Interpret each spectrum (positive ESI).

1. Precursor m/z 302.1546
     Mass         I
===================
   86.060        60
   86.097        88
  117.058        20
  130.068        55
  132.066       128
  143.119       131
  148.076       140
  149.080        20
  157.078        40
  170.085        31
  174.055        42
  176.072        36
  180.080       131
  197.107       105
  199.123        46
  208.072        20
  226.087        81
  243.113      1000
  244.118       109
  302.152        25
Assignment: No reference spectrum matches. No confident formula. Small ions: 132.066 C5H10NO3+, 86.097 C5H12N+, 86.060 C4H8NO+. RT = 2.9 min

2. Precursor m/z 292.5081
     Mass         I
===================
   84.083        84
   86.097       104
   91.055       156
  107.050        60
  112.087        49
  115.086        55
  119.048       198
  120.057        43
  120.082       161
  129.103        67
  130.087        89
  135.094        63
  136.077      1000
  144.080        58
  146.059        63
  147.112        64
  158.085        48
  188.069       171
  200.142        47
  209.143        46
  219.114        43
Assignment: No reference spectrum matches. No confident formula. Small ions: 86.097 C5H12N+. RT = 3.1 min

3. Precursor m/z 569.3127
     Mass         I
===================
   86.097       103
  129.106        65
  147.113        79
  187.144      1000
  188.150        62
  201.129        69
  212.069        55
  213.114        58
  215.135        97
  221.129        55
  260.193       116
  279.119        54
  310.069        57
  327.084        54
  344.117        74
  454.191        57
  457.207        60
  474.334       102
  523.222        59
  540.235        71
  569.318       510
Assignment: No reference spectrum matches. No confident formula. Small ions: 147.113 C6H15N2O2+, 86.097 C5H12N+. RT = 3.8 min

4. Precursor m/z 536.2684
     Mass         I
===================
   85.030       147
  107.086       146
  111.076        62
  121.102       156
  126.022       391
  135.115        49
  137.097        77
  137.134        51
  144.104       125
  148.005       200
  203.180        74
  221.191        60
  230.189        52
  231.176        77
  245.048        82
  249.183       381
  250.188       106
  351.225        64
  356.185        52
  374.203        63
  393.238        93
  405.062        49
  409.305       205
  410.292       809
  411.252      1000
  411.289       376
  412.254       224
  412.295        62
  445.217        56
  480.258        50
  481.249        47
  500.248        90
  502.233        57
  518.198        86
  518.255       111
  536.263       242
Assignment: Tentative composition C26H43NNaO7S+. This scan alone may not settle the call. Confidence 0.61. RT = 4.8 min.
Fragment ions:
- 536.263: precursor
- 518.255: C26H41NNaO6S+ (loss of H2O)
- 411.289: C25H40NaO3+ (loss of CH3NO4S)
- 411.252: C24H36NaO4+ (loss of C2H7NO3S)
- 410.292: C23H40NO5+ (loss of C3H3NaO2S)
- 356.185: C19H27NNaO4+ (loss of C7H16O3S)
- 249.183: C14H26NaO2+
- 245.048: C10H13O5S+
- 230.189: C14H25NNa+
- 221.191: C15H25O+
- 203.180: C15H23+
- 148.005: C2H7NNaO3S+
- 137.134: C10H17+
- 137.097: C9H13O+
- 126.022: C2H8NO3S+
- 121.102: C9H13+
- 107.086: C8H11+
- 85.030: C4H5O2+

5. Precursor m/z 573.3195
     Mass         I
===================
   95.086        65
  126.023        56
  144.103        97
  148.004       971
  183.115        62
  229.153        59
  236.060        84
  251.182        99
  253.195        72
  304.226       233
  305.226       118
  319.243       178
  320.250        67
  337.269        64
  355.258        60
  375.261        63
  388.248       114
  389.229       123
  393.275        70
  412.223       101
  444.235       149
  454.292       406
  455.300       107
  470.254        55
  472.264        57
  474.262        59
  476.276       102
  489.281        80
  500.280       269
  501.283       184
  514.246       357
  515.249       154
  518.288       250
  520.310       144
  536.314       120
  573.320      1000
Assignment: C26H50N2NaO8S+; most likely C26H50N2O8S as [M+Na]+. No structure assigned. Another ion of the same compound would help confirm this. Confidence 0.89. RT = 5.2 min.
Fragment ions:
- 573.320: precursor
- 514.246: C23H41NNaO8S+ (loss of C3H9N)
- 470.254: C22H41NNaO6S+ (loss of C4H9NO2)
- 393.275: C20H38N2NaO4+ (loss of C6H12O4S)
- 355.258: C17H36N2NaO4+
- 337.269: C20H37N2S+
- 304.226: C17H31NNaO2+
- 253.195: C19H25+
- 251.182: C14H28NaS+
- 236.060: C8H14NO5S+
- 229.153: C9H22N2NaO3+
- 148.004: C2H7NNaO3S+
- 144.103: C7H14NO2+
- 126.023: C2H8NO3S+
- 95.086: C7H11+

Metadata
Organism: Acinonyx jubatus
Mass spectrometer: maXis
Study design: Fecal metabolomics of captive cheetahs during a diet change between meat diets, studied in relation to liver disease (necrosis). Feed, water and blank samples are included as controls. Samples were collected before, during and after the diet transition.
This injection: method: C18 positive ESI maXis; material: feces; treatment: diet change to new meat diet; health: healthy; time: DAY 3
Project: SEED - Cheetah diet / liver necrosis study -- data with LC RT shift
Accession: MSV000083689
